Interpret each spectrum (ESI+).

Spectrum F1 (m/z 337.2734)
msms = [(337.2736,1.000,"precursor"),(81.0699,0.411,"C6H9+"),(95.0856,0.407,"C7H11+"),(240.9668,0.325),(67.0544,0.275,"C5H7+"),(69.0700,0.224,"C5H9+"),(109.1012,0.219,"C8H13+"),(83.0855,0.176,"C6H11+"),(123.1169,0.119,"C9H15+"),(97.1012,0.118,"C7H13+"),(55.0546,0.117,"C4H7+"),(57.0338,0.111,"C3H5O+"),(226.9513,0.109),(93.0700,0.094,"C7H9+"),(121.1012,0.085,"C9H13+"),(263.2371,0.084,"C18H31O+ (C3H6O2 lost)"),(107.0856,0.074,"C8H11+"),(281.9933,0.074),(133.1012,0.065,"C10H13+"),(212.9719,0.065),(79.0543,0.064,"C6H7+"),(57.0702,0.058,"C4H9+"),(135.1169,0.055,"C10H15+"),(119.0856,0.054,"C9H11+"),(245.2263,0.050,"C18H29+ (C3H8O3 lost)"),(147.1169,0.049,"C11H15+ (C10H22O3 lost)"),(161.1325,0.047,"C12H17+ (C9H20O3 lost)"),(137.1326,0.046,"C10H17+")]
Assignment: A weak lead: MG 18:2, C21H38O4, [M+H-H2O]+. Observed at 392 s.

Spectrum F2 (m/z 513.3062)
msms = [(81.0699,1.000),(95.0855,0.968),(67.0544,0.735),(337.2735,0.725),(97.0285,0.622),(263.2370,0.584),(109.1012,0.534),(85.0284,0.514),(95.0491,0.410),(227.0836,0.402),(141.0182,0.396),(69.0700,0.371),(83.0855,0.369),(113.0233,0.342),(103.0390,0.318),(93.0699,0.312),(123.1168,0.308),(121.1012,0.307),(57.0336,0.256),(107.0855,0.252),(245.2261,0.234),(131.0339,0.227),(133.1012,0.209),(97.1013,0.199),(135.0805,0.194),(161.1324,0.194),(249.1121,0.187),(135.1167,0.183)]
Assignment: Losses from the precursor: C6H8O6 to 337.2735. Ranked ion formulas (unconfirmed): C27H45O9+ (score 0.83, explains 95%). Under C27H45O9+: fragment formulas: 337.2735 C21H37O3+, 263.2370 C18H31O+, 249.1121 C14H17O4+, 245.2261 C18H29+, 161.1324 C12H17+, 141.0182 C6H5O4+, 135.1167 C10H15+, 135.0805 C9H11O+, 133.1012 C10H13+, 131.0339 C5H7O4+, 123.1168 C9H15+, 121.1012 C9H13+, 113.0233 C5H5O3+, 109.1012 C8H13+, 107.0855 C8H11+, 103.0390 C4H7O3+, 97.1013 C7H13+, 97.0285 C5H5O2+, 95.0855 C7H11+, 95.0491 C6H7O+, 93.0699 C7H9+, 85.0284 C4H5O2+, 83.0855 C6H11+, 81.0699 C6H9+, 69.0700 C5H9+, 67.0544 C5H7+, 57.0336 C3H5O+. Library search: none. Observed at 393 s.

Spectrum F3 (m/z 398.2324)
msms = [(188.0554,1.000),(152.0342,0.480,"C7H6NO3+"),(229.1951,0.299,"C17H25+ (C7H7NO4 lost)"),(102.0550,0.260,"C4H8NO2+"),(170.0448,0.256,"C7H8NO4+"),(173.1325,0.249,"C13H17+"),(84.0444,0.238,"C4H6NO+"),(398.2321,0.148,"precursor"),(201.1638,0.131,"C15H21+ (C9H11NO4 lost)"),(159.1169,0.118,"C12H15+"),(227.1794,0.104,"C17H23+ (C7H9NO4 lost)"),(330.1698,0.103,"C19H24NO4+ (C5H8 lost)"),(380.2217,0.102,"C24H30NO3+ (H2O lost)"),(68.9972,0.090,"C3HO2+"),(126.0186,0.090,"C5H4NO3+"),(198.0761,0.072,"C9H12NO4+"),(213.1638,0.069,"C16H21+ (C8H11NO4 lost)"),(56.0498,0.068,"C3H6N+"),(286.1441,0.067,"C17H20NO3+ (C7H12O lost)"),(336.1958,0.066,"C22H26NO2+ (C2H6O2 lost)"),(161.1324,0.065,"C12H17+"),(145.1012,0.064,"C11H13+"),(105.0699,0.063,"C8H9+"),(199.1482,0.063,"C15H19+ (C9H13NO4 lost)"),(180.0655,0.062,"C9H10NO3+"),(304.1541,0.061,"C17H22NO4+ (C7H10 lost)"),(119.0856,0.058,"C9H11+"),(81.0699,0.054,"C6H9+")]
Assignment: Ion C24H32NO4+, likely [M+H]+ of C24H31NO4; structure open. Class: Pyrrolines. Observed at 400 s.
Structure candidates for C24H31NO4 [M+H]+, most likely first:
Altercrasin E, CC=CC1C=C2C=CC3CC(C)CCC3C2(C)C(=O)C12C(=O)NC(C(C)O)C2=O 0.15
CC=CC=CC1C=CC2CC(C)C=CC2C1(C)C(O)=C1C(=O)NC(C(C)O)C1=O (in silico) 0.10
something else 0.75

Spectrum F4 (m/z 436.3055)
msms = [(391.2477,1.000,"C23H35O5+ (C2H7N lost)"),(373.2373,0.195,"C23H33O4+ (C2H9NO lost)"),(251.2008,0.193,"C16H27O2+ (C9H15NO3 lost)"),(95.0855,0.182,"C7H11+"),(275.2278,0.178),(123.0441,0.170,"C7H7O2+"),(392.2509,0.170),(81.0699,0.168,"C6H9+"),(274.2248,0.148),(109.1012,0.135,"C8H13+"),(135.1169,0.116,"C10H15+"),(107.0855,0.110,"C8H11+"),(121.1011,0.104,"C9H13+"),(417.3264,0.099),(191.1796,0.092,"C14H23+"),(313.2165,0.079),(295.2055,0.077),(69.0700,0.076,"C5H9+"),(273.2213,0.070,"C19H29O+ (C6H13NO4 lost)"),(355.2270,0.063,"C23H31O3+ (C2H11NO2 lost)"),(161.1326,0.059,"C12H17+"),(221.1166,0.058,"C13H17O3+"),(119.0856,0.056,"C9H11+"),(141.0549,0.056,"C7H9O3+"),(225.1279,0.055,"C16H17O+"),(93.0700,0.054,"C7H9+"),(185.0961,0.053,"C13H13O+"),(331.2255,0.049)]
Assignment: Ion C25H42NO5+, likely [M+NH4]+ of C25H38O5; structure open. Observed at 394 s.

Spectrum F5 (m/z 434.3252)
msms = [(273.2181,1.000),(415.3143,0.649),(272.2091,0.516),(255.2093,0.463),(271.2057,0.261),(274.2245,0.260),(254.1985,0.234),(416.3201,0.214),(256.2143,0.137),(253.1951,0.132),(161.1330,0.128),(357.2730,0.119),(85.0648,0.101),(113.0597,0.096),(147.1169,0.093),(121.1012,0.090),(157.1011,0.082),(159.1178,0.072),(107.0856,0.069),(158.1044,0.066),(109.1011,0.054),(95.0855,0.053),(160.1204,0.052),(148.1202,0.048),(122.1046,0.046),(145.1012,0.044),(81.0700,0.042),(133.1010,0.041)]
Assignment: Fragments with one fitting formula: 161.1330 C12H17+, 157.1011 C12H13+, 147.1169 C11H15+, 121.1012 C9H13+, 113.0597 C6H9O2+, 109.1011 C8H13+, 107.0856 C8H11+, 95.0855 C7H11+, 85.0648 C5H9O+. Formula: undetermined. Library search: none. Observed at 400 s.

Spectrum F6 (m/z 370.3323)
msms = [(60.0447,1.000,"C2H6NO+"),(370.3313,0.656,"precursor"),(116.1070,0.634,"C6H14NO+"),(147.0652,0.503),(298.2740,0.428,"C18H36NO2+ (C4H8O lost)"),(129.0547,0.361,"C6H9O3+"),(280.2634,0.316,"C18H34NO+ (C4H10O2 lost)"),(101.0598,0.209,"C5H9O2+"),(111.0440,0.205,"C6H7O2+"),(95.0855,0.165,"C7H11+"),(57.0702,0.143,"C4H9+"),(81.0700,0.142,"C6H9+"),(71.0855,0.135,"C5H11+"),(109.1012,0.102,"C8H13+"),(67.0544,0.089,"C5H7+"),(69.0700,0.079,"C5H9+"),(55.0546,0.071,"C4H7+"),(210.1126,0.071),(97.1012,0.069,"C7H13+"),(107.0857,0.068,"C8H11+"),(121.1012,0.066,"C9H13+"),(173.1322,0.062,"C13H17+ (C9H27NO3 lost)"),(83.0856,0.058,"C6H11+"),(93.0700,0.058,"C7H9+"),(308.2955,0.056,"C20H38NO+ (C2H6O2 lost)"),(123.1168,0.056,"C9H15+"),(119.0856,0.055,"C9H11+"),(262.2526,0.051)]
Assignment: Probably Cer 22:1;O2, C22H43NO3, as [M+H]+. Observed at 394 s.

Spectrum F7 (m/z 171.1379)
msms = [(171.1374,1.000,"precursor"),(89.0709,0.449),(99.0805,0.239,"C6H11O+ (C4H8O lost)"),(72.0444,0.224),(71.0856,0.208,"C5H11+ (C5H8O2 lost)"),(81.0699,0.084,"C6H9+ (C4H10O2 lost)"),(69.0700,0.077,"C5H9+ (C5H10O2 lost)"),(130.0499,0.077),(83.0855,0.076,"C6H11+ (C4H8O2 lost)"),(153.0910,0.064),(111.0805,0.059,"C7H11O+ (C3H8O lost)"),(109.1012,0.051,"C8H13+ (C2H6O2 lost)"),(97.0649,0.046,"C6H9O+ (C4H10O lost)"),(107.0855,0.046,"C8H11+ (C2H8O2 lost)"),(153.1273,0.044,"C10H17O+ (H2O lost)"),(55.0545,0.044,"C4H7+ (C6H12O2 lost)"),(84.0444,0.041),(95.0855,0.041,"C7H11+ (C3H8O2 lost)"),(148.9770,0.041),(153.0547,0.038),(125.0599,0.034),(93.0700,0.030,"C7H9+ (C3H10O2 lost)"),(57.0702,0.029,"C4H9+ (C6H10O2 lost)"),(135.1167,0.029,"C10H15+ (2 H2O lost)"),(102.0186,0.027),(101.0597,0.027,"C5H9O2+ (C5H10 lost)"),(93.0573,0.025),(111.0440,0.025)]
Assignment: Ion C10H19O2+, likely [M+H]+ of C10H18O2; structure open. Observed at 399 s.
Structure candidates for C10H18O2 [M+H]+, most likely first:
3-methylnonane-2,4-dione, CCCCCC(=O)C(C)C(C)=O 0.12
something else 0.88

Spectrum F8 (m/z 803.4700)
msms = [(413.2295,1.000,"C23H34NaO5+"),(273.1826,0.291,"C16H26NaO2+"),(414.2329,0.155),(163.0365,0.049,"C7H8NaO3+"),(274.1858,0.031)]
Assignment: Tentative composition C46H68NaO10+. Observed at 395 s.

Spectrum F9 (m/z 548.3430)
msms = [(351.1932,1.000),(263.2370,0.893,"C18H31O+"),(141.0183,0.736,"C6H5O4+"),(81.0699,0.596,"C6H9+"),(95.0856,0.579,"C7H11+"),(220.0946,0.578),(245.2265,0.453,"C18H29+"),(109.1013,0.435,"C8H13+"),(85.0284,0.379,"C4H5O2+"),(337.2738,0.333,"C21H37O3+"),(67.0544,0.326,"C5H7+"),(350.2748,0.320),(221.0979,0.292),(163.0366,0.282),(403.2480,0.258,"C24H35O5+ (C3H15NO5 lost)"),(83.0856,0.257,"C6H11+"),(93.0547,0.256,"C3H9O3+"),(123.1169,0.233,"C9H15+"),(385.2372,0.229,"C24H33O4+ (C3H17NO6 lost)"),(113.0233,0.223,"C5H5O3+"),(250.1051,0.221),(121.1012,0.220,"C9H13+"),(69.0700,0.216,"C5H9+"),(159.0290,0.210,"C6H7O5+"),(131.0340,0.208,"C5H7O4+"),(161.1325,0.197,"C12H17+"),(97.1012,0.194,"C7H13+"),(135.1170,0.191,"C10H15+")]
Assignment: Ion C27H50NO10+, likely [M+NH4]+ of C27H46O10; structure open. Class: Fatty Acyls. This scan alone may not settle the call. Observed at 398 s.

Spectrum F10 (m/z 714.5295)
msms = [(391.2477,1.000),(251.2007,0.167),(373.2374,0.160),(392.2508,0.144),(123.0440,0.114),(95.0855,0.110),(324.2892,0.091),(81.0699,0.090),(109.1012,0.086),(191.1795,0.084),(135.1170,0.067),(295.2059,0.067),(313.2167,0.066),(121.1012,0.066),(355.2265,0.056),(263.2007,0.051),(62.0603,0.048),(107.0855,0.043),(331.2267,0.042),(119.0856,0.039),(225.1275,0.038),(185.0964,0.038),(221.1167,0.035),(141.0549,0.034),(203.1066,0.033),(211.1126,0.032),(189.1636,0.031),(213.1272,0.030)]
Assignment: Ranked ion formulas (unconfirmed): C43H72NO7+ (score 0.72, explains 100%). The first would be C43H71NO7 as [M+H]+. Under C43H72NO7+: main product ions: 391.2477 C23H35O5+, 373.2374 C23H33O4+, 355.2265 C23H31O3+, 331.2267 C21H31O3+, 324.2892 C20H38NO2+, 313.2167 C21H29O2+, 295.2059 C21H27O+, 263.2007 C17H27O2+, 251.2007 C16H27O2+, 191.1795 C14H23+, 135.1170 C10H15+, 123.0440 C7H7O2+, 121.1012 C9H13+, 109.1012 C8H13+, 107.0855 C8H11+, 95.0855 C7H11+, 81.0699 C6H9+, 62.0603 C2H8NO+. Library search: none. Observed at 395 s.

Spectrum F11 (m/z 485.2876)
msms = [(313.2737,1.000,"C19H37O3+ (C3H9O6P lost)"),(485.2820,0.238,"precursor"),(57.0709,0.115),(314.2772,0.114),(155.0103,0.104,"C3H8O5P+"),(71.0864,0.101,"C5H11+"),(95.0855,0.091,"C7H11+"),(467.2762,0.084,"C22H44O8P+ (H2O lost)"),(407.2571,0.080,"C20H40O6P+ (C2H6O3 lost)"),(85.1021,0.076,"C6H13+"),(81.0708,0.067,"C6H9+"),(95.0492,0.065,"C6H7O+"),(109.1012,0.064,"C8H13+"),(84.0818,0.063),(146.9819,0.062),(449.2658,0.057,"C22H42O7P+ (2 H2O lost)"),(83.0864,0.055,"C6H11+"),(69.0708,0.049,"C5H9+"),(283.1697,0.045),(198.1130,0.044),(222.1340,0.043),(98.9842,0.043,"H4O4P+"),(422.1591,0.037),(97.1012,0.037),(67.0551,0.036),(468.1090,0.036),(130.0863,0.035),(113.0599,0.033)]
Assignment: Probably LPG 16:0, C22H45O9P, as [M+H]+. Observed at 396 s.

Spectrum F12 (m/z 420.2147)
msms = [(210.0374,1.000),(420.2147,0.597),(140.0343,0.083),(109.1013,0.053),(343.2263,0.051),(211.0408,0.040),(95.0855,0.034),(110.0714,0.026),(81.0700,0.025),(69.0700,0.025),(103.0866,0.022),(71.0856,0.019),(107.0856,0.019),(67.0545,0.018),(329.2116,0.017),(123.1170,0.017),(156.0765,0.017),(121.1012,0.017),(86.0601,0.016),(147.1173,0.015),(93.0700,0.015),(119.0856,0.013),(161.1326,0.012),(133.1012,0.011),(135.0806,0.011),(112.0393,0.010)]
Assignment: Tentative composition C24H31NNaO4+. Possibly formed in the source. Some main peaks are unassigned, so the spectrum may be mixed. Observed at 386 s.

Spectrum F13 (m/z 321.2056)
msms = [(321.2066,1.000,"precursor"),(159.0804,0.793,"C11H11O+ (C8H18O3 lost)"),(62.0603,0.762),(163.1118,0.696,"C11H15O+ (C8H14O3 lost)"),(303.1596,0.569),(121.1012,0.509,"C9H13+"),(81.0699,0.495,"C6H9+"),(95.0855,0.484,"C7H11+"),(289.1798,0.437,"C18H25O3+ (CH4O lost)"),(285.1491,0.426),(181.1222,0.406,"C11H17O2+ (C8H12O2 lost)"),(267.1380,0.391),(231.0653,0.380),(119.0855,0.363,"C9H11+"),(67.0543,0.361,"C5H7+"),(161.0961,0.361,"C11H13O+ (C8H16O3 lost)"),(123.0440,0.348,"C7H7O2+ (C12H22O2 lost)"),(107.0856,0.341,"C8H11+"),(109.1012,0.328,"C8H13+"),(271.1694,0.322,"C18H23O2+ (CH6O2 lost)"),(145.1011,0.320,"C11H13+ (C8H16O4 lost)"),(93.0699,0.298,"C7H9+"),(57.0338,0.284,"C3H5O+"),(261.2215,0.279),(179.1428,0.264,"C12H19O+ (C7H10O3 lost)"),(97.1013,0.252,"C7H13+"),(105.0699,0.243,"C8H9+"),(240.0995,0.240)]
Assignment: A weak lead: FA 18:5;O2 methyl ester, C19H28O4, [M+H]+. This scan alone may not settle the call. Observed at 391 s.

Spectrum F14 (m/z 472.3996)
msms = [(472.3997,1.000,"precursor"),(60.0447,0.903,"C2H6NO+"),(216.1595,0.727,"C11H22NO3+"),(300.2896,0.455,"C18H38NO2+ (C9H16O3 lost)"),(282.2791,0.335,"C18H36NO+ (C9H18O4 lost)"),(198.1489,0.131,"C11H20NO2+"),(454.3892,0.070,"C27H52NO4+ (H2O lost)"),(270.2794,0.053,"C17H36NO+"),(95.0856,0.052,"C7H11+"),(431.3083,0.051),(301.2930,0.050),(217.1629,0.046),(81.0699,0.043,"C6H9+"),(109.1012,0.041,"C8H13+"),(69.0700,0.041,"C5H9+"),(74.0601,0.038,"C3H8NO+"),(252.2687,0.037,"C17H34N+"),(264.2687,0.036,"C18H34N+"),(283.2829,0.033),(56.0498,0.032),(83.0855,0.029),(97.1011,0.028),(436.3789,0.027),(67.0545,0.027),(121.1012,0.025),(271.2055,0.024),(57.0702,0.023),(430.3028,0.023)]
Assignment: A weak lead: Cer 27:1;O4, C27H53NO5, [M+H]+. Observed at 400 s.

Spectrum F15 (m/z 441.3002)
msms = [(441.3006,1.000,"precursor"),(95.0856,0.489,"C7H11+"),(109.1012,0.470,"C8H13+"),(173.0962,0.368,"C12H13O+"),(81.0699,0.236,"C6H9+"),(423.2895,0.232,"C28H39O3+ (H2O lost)"),(99.0804,0.230,"C6H11O+"),(69.0700,0.209,"C5H9+"),(155.1066,0.197,"C9H15O2+"),(107.0855,0.180,"C8H11+"),(285.1848,0.179,"C19H25O2+ (C9H16O2 lost)"),(121.1012,0.150,"C9H13+"),(89.0597,0.144),(191.1068,0.142,"C12H15O2+"),(135.1167,0.131,"C10H15+"),(83.0855,0.130,"C6H11+"),(123.1169,0.127,"C9H15+"),(119.0855,0.115,"C9H11+"),(395.2956,0.113,"C27H39O2+ (CH2O2 lost)"),(133.1011,0.103,"C10H13+"),(405.2797,0.100,"C28H37O2+ (2 H2O lost)"),(137.0961,0.094,"C9H13O+"),(311.2007,0.092,"C21H27O2+ (C7H14O2 lost)"),(111.0804,0.090,"C7H11O+"),(283.1699,0.089,"C19H23O2+ (C9H18O2 lost)"),(145.1014,0.089,"C11H13+"),(93.0699,0.088,"C7H9+"),(71.0856,0.082,"C5H11+")]
Assignment: Ion C28H41O4+, likely [M+H]+ of C28H40O4; structure open. Observed at 390 s.

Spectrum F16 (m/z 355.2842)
msms = [(81.0699,1.000,"C6H9+"),(263.2370,0.975,"C18H31O+ (C3H8O3 lost)"),(95.0855,0.955,"C7H11+"),(245.2264,0.819,"C18H29+ (C3H10O4 lost)"),(109.1012,0.682,"C8H13+"),(337.2737,0.650,"C21H37O3+ (H2O lost)"),(67.0544,0.539,"C5H7+"),(123.1168,0.440,"C9H15+"),(121.1012,0.435,"C9H13+"),(83.0856,0.386,"C6H11+"),(69.0700,0.355,"C5H9+"),(97.1012,0.290,"C7H13+"),(135.1169,0.284,"C10H15+"),(133.1013,0.272,"C10H13+"),(161.1325,0.270,"C12H17+ (C9H22O4 lost)"),(149.1325,0.264,"C11H17+"),(93.0699,0.253,"C7H9+"),(163.1482,0.244,"C12H19+ (C9H20O4 lost)"),(107.0855,0.241,"C8H11+"),(57.0702,0.232,"C4H9+"),(175.1481,0.218,"C13H19+ (C8H20O4 lost)"),(137.1326,0.200,"C10H17+"),(147.1169,0.191,"C11H15+"),(200.1281,0.191),(119.0856,0.188,"C9H11+"),(71.0856,0.169,"C5H11+"),(312.2537,0.162),(182.1176,0.160)]
Assignment: Ion C21H39O4+, likely [M+H]+ of C21H38O4; structure open. Observed at 391 s.

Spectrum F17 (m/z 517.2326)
msms = [(517.2330,1.000,"precursor"),(481.2560,0.224,"C27H38NaO6+ (HCl lost)"),(220.0945,0.038),(482.2585,0.036),(81.0700,0.027,"C6H9+"),(95.0856,0.025,"C7H11+"),(321.2397,0.022,"C18H34NaO3+ (C9H5ClO3 lost)"),(109.1013,0.019,"C8H13+"),(263.2360,0.017),(245.2266,0.016,"C18H29+"),(67.0544,0.015,"C5H7+"),(123.1165,0.013,"C9H15+"),(121.1008,0.013,"C9H13+"),(69.0699,0.013,"C5H9+"),(161.1327,0.012,"C12H17+"),(57.0702,0.012,"C4H9+"),(377.2069,0.012),(218.0801,0.012),(119.0858,0.012,"C9H11+"),(107.0857,0.011,"C8H11+"),(337.2740,0.011,"C21H37O3+ (C6H2ClNaO3 lost)"),(89.0595,0.011),(93.0698,0.010,"C7H9+"),(319.2264,0.010,"C20H31O3+ (C7H8ClNaO3 lost)"),(133.1011,0.009,"C10H13+"),(135.1170,0.009,"C10H15+"),(476.1600,0.009),(155.0102,0.009)]
Assignment: Ion C27H39ClNaO6+, likely [M+Na]+ of C27H39ClO6; structure open. This scan alone may not settle the call. Observed at 399 s.

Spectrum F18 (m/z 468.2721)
msms = [(450.2617,1.000,"C26H37NNaO4+ (H2O lost)"),(468.2732,0.240,"precursor"),(451.2650,0.208),(422.1599,0.148),(313.2739,0.146),(154.0864,0.098,"C8H12NO2+"),(218.0790,0.080,"C10H13NNaO3+"),(155.0105,0.079),(450.1565,0.072),(427.2839,0.066),(314.2772,0.059),(309.0758,0.057),(257.0809,0.051,"C15H13O4+"),(84.0809,0.050,"C5H10N+"),(57.0702,0.047,"C4H9+"),(234.0739,0.046,"C10H13NNaO4+"),(95.0856,0.039),(69.0701,0.036),(81.0700,0.036),(269.0813,0.033),(404.1502,0.033),(71.0856,0.032),(423.1646,0.031),(109.1014,0.026),(255.1723,0.024),(432.2493,0.024),(257.1871,0.024),(252.0840,0.023)]
Assignment: Ion C26H39NNaO5+, likely [M+Na]+ of C26H39NO5; structure open. Observed at 386 s.

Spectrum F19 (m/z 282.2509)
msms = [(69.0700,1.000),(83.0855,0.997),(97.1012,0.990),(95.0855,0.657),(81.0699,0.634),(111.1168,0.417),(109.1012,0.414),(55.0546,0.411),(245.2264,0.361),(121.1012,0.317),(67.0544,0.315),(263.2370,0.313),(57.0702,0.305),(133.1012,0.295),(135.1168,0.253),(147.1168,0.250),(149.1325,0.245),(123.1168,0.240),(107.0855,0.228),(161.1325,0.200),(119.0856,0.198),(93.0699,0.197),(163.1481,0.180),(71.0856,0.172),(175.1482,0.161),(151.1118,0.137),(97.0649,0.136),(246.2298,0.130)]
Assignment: Ion formula C18H33O2+; adduct and structure open. The selected precursor is its M+1 isotope peak. Observed at 397 s.

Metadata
Organism or sample type: Alternaria
Mass spectrometer: Q Exactive
Method: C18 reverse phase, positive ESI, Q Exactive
Time: 3 weeks
Extract: ethyl acetate
Material: fungal culture extract
Project: Chemical and Genetic Fungal Diversity
Repository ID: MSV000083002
